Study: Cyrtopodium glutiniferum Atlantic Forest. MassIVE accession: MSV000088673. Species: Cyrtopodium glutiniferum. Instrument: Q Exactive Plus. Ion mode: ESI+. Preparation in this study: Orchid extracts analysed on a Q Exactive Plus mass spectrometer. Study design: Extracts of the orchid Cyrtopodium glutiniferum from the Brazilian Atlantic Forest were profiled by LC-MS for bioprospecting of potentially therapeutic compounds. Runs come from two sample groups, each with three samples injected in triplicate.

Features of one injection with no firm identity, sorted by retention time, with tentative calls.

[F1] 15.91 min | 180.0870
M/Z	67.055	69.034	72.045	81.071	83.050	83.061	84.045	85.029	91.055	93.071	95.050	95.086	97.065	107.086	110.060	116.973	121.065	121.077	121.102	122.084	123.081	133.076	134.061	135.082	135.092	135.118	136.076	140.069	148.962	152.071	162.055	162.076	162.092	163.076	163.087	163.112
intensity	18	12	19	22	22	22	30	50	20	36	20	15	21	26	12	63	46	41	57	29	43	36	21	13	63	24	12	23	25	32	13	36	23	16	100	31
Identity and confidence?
Neutral losses: H2O to 162.076. Best ion formula, uncertain: C6H14NO5+. A better scan would help confirm this. Much of the strong signal is not assigned to this ion.

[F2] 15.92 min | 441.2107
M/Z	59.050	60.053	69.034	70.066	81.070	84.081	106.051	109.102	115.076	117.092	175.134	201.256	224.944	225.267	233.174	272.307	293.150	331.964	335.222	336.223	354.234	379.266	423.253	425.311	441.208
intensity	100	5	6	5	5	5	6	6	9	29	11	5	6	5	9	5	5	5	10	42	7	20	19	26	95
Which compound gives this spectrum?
Best ion formula, uncertain: C20H34NaO9+. The call may need more than this one scan. Confidence 0.55.

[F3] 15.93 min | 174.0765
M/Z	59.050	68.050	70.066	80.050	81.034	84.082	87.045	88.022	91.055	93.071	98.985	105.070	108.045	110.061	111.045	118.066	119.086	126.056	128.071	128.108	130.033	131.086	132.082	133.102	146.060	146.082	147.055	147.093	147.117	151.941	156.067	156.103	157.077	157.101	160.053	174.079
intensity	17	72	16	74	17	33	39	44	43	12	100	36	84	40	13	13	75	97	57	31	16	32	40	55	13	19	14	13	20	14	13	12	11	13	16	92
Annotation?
Neutral losses: H2O to 156.067, CO to 146.082, CH2O2 to 128.071, CH2O2 + H2O to 110.061. Fragments with one fitting formula: 128.071 C6H10NO2+, 126.056 C6H8NO2+, 110.061 C6H8NO+, 108.045 C6H6NO+, 105.070 C8H9+, 87.045 C4H7O2+, 84.082 C5H10N+, 80.050 C5H6N+.
